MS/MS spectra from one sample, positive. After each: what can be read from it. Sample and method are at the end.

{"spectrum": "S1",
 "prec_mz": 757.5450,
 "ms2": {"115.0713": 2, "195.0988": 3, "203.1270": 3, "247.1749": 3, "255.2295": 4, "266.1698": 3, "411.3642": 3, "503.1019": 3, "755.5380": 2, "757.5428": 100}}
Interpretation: Tentative composition C40H78NaO11+. Another ion of the same compound would help confirm this. RT = 546 s

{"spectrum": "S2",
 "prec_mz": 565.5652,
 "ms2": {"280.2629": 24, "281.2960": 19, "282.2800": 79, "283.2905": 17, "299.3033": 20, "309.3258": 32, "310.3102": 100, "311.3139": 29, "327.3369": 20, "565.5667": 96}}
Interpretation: Tentative composition C36H73N2O2+. Confidence 0.69. RT = 534 s.
Fragment ions: 280.2629: C18H34NO+ | 281.2960: C18H37N2+ | 282.2800: C18H36NO+ | 299.3033: C18H39N2O+ | 309.3258: C20H41N2+ | 310.3102: C20H40NO+ | 327.3369: C20H43N2O+ | 565.5667: precursor
Chance of each structure for C36H72N2O2 [M+H]+: 20% N-[2-(hexadecanoylamino)ethyl]octadecanamide, CCCCCCCCCCCCCCCCCC(=O)NCCNC(=O)CCCCCCCCCCCCCCC | 8% N-[4-(hexadecanoylamino)butyl]hexadecanamide, CCCCCCCCCCCCCCCC(=O)NCCCCNC(=O)CCCCCCCCCCCCCCC | 72% other

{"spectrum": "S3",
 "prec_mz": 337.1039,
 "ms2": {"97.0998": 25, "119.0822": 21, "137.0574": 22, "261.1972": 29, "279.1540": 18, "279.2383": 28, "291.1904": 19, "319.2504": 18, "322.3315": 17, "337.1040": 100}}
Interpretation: Tentative composition C18H18NaO5+. A better scan would help confirm this. Some main peaks are unassigned, so the spectrum may be mixed. RT = 561 s

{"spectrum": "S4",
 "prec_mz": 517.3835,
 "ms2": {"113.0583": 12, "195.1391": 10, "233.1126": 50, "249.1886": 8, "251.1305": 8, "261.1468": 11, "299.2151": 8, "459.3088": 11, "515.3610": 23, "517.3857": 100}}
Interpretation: Ion C30H54NaO5+, likely [M+Na]+ of C30H54O5; structure open. A better scan would help confirm this. Confidence 0.81. RT = 530 s.
Fragment ions: 195.1391: C12H19O2+ | 233.1126: C12H18NaO3+ | 459.3088: C26H44NaO5+ loss of C4H10 | 517.3857: precursor

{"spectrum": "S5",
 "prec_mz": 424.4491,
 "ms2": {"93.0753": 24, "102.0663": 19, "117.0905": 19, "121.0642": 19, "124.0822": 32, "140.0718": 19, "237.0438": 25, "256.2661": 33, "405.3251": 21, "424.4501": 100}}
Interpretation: Unassigned. RT = 581 s

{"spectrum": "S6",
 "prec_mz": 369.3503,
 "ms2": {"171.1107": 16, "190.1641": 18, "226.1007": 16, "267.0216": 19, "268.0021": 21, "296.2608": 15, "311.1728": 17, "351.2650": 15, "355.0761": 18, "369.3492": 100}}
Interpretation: Composition C27H45+; not identified further. A better scan would help confirm this. Some main peaks are unassigned, so the spectrum may be mixed. RT = 560 s

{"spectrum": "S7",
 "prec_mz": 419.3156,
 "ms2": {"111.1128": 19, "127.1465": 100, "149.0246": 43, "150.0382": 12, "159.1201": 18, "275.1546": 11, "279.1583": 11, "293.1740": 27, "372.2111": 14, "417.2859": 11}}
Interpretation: Composition C26H43O4+; not identified further. A better scan would help confirm this. Some main peaks are unassigned, so the spectrum may be mixed. RT = 528 s

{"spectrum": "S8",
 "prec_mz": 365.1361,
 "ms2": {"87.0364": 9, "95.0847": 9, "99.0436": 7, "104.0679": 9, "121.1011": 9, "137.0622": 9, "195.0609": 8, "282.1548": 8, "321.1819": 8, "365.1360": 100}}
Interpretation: Tentative composition C20H22NaO5+. A better scan would help confirm this. RT = 536 s

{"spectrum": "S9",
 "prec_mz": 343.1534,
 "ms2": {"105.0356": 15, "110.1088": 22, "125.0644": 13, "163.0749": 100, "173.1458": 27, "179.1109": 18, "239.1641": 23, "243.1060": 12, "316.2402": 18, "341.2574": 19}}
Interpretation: Tentatively Di(propylene glycol) dibenzoate, CC(COCC(C)OC(=O)c1ccccc1)OC(=O)c1ccccc1 (C20H22O5, [M+H]+). RT = 549 s

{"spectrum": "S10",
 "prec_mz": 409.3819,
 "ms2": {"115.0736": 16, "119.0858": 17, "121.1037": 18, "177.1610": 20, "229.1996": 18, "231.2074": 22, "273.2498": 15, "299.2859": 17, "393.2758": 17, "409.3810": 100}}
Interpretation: Composition C30H49+; not identified further. A better scan would help confirm this. Some main peaks are unassigned, so the spectrum may be mixed. RT = 578 s

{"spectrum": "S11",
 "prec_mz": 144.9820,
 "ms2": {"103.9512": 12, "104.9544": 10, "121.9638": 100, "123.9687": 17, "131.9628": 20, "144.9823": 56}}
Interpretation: Likely inorganic or metal-containing ion. Confidence 0.80. RT = 582 s

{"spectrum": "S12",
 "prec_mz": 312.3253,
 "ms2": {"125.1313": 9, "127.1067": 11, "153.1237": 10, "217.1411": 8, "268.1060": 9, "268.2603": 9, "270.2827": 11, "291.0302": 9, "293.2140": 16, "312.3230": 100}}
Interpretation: Tentative composition C20H42NO+. A better scan would help confirm this. RT = 533 s

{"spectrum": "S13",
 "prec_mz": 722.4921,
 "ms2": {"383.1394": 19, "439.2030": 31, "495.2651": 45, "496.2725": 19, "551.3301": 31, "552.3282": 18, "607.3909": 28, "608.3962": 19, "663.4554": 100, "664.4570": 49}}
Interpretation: Tentative composition C44H69NO5P+. Confidence 0.58. RT = 555 s.
Fragment ions: 439.2030: C26H32O4P+ | 495.2651: C30H40O4P+ | 551.3301: C34H48O4P+ | 607.3909: C38H56O4P+ | 663.4554: C42H64O4P+ loss of C2H5NO

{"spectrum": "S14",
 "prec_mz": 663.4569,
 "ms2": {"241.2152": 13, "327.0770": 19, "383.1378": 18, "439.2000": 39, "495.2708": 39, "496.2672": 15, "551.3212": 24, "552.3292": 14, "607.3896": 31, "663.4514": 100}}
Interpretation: Tentative composition C42H64O4P+. RT = 552 s

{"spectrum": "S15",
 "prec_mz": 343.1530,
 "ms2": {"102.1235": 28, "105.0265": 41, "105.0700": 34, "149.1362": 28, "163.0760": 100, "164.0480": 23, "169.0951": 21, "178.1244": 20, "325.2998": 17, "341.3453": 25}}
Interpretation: Tentative composition C20H23O5+. Some main peaks are unassigned, so the spectrum may be mixed. RT = 560 s

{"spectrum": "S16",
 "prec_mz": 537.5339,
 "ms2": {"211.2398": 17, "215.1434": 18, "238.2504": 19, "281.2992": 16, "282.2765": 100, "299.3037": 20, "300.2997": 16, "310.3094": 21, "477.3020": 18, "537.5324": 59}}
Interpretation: Tentative composition C34H69N2O2+. RT = 542 s

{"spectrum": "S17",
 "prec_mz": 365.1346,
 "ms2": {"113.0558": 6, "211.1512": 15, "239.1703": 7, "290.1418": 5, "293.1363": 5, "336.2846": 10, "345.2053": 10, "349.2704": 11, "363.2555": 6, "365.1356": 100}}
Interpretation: Tentative composition C20H22NaO5+. A better scan would help confirm this. RT = 540 s

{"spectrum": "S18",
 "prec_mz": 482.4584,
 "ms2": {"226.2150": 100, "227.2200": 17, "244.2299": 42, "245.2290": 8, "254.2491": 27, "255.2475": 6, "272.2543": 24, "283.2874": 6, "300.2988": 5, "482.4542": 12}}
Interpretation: Ion C30H60NO3+, likely [M+H]+ of C30H59NO3; structure open. Likely class: Fatty Acyls. A better scan would help confirm this. Confidence 0.89. RT = 580 s.
Fragment ions: 226.2150: C14H28NO+ | 254.2491: C16H32NO+ | 482.4542: precursor

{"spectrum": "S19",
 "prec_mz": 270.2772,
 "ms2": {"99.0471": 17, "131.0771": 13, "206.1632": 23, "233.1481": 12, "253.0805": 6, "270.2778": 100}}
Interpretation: Tentative composition C17H36NO+. A better scan would help confirm this. RT = 536 s

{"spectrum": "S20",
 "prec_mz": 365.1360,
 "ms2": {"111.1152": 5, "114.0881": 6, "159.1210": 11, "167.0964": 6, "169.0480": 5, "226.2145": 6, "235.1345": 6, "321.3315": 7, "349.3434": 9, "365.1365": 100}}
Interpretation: Tentative composition C20H22NaO5+. A better scan would help confirm this. RT = 537 s

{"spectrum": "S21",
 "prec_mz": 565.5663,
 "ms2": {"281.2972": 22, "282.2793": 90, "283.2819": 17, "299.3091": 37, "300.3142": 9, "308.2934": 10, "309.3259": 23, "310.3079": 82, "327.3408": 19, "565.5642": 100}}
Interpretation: Likely N-[2-(hexadecanoylamino)ethyl]octadecanamide, CCCCCCCCCCCCCCCCCC(=O)NCCNC(=O)CCCCCCCCCCCCCCC or a close isomer (C36H72N2O2, [M+H]+). Confidence 0.71. RT = 536 s.
Fragment ions: 282.2793: C18H36NO+ | 308.2934: C20H38NO+ | 309.3259: C20H41N2+ | 310.3079: C20H40NO+ | 565.5642: precursor
Chance of each structure for C36H72N2O2 [M+H]+: 71% N-[2-(hexadecanoylamino)ethyl]octadecanamide, CCCCCCCCCCCCCCCCCC(=O)NCCNC(=O)CCCCCCCCCCCCCCC | 29% other

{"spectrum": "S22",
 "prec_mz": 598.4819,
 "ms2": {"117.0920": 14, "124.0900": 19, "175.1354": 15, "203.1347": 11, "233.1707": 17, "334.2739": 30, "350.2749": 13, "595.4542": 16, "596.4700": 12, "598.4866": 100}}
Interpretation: By mass alone: 117.0920 C6H13O2+. RT = 543 s

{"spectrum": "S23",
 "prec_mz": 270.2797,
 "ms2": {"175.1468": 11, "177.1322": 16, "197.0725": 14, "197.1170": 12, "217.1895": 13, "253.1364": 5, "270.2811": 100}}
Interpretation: Tentative composition C17H36NO+. A better scan would help confirm this. RT = 535 s

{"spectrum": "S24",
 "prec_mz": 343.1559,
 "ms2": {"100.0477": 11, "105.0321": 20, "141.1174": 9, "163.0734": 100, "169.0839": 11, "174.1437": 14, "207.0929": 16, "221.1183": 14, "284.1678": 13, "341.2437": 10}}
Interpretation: Tentative composition C20H23O5+. Some main peaks are unassigned, so the spectrum may be mixed. RT = 550 s

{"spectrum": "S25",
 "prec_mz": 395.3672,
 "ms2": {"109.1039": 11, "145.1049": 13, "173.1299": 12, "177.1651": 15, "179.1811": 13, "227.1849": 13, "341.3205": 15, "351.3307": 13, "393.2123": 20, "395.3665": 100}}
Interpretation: Tentative composition C29H47+. A better scan would help confirm this. RT = 561 s

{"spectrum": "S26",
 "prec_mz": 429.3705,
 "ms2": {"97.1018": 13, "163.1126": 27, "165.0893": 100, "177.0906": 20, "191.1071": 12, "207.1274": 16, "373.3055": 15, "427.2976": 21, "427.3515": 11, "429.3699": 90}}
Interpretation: Composition C29H49O2+; not identified further. RT = 582 s

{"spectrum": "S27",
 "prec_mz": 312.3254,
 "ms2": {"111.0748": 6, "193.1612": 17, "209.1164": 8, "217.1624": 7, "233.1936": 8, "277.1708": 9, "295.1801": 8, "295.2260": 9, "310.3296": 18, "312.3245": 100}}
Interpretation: Tentative composition C20H42NO+. A better scan would help confirm this. RT = 542 s

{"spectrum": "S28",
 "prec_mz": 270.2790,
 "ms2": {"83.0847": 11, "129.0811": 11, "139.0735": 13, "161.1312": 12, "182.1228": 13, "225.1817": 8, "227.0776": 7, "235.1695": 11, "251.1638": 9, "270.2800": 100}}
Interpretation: Tentative composition C17H36NO+. RT = 537 s

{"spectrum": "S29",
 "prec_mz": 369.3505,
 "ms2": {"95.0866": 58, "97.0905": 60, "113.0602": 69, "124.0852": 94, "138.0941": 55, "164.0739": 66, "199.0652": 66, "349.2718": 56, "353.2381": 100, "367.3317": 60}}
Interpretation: By mass alone: 95.0866 C7H11+. RT = 554 s

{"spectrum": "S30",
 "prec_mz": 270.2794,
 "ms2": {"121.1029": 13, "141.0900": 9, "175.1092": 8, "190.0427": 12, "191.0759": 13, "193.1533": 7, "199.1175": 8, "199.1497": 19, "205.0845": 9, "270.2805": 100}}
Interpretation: Composition C17H36NO+; not identified further. A better scan would help confirm this. RT = 568 s

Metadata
Sample origin: Homo sapiens
Mass spectrometer: maXis
Preparation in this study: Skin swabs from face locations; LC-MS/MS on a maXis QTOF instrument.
This injection: time: day 1, 8 hours after first use; material: facial skin swab; treatment: Colgate facial cleanser
Title: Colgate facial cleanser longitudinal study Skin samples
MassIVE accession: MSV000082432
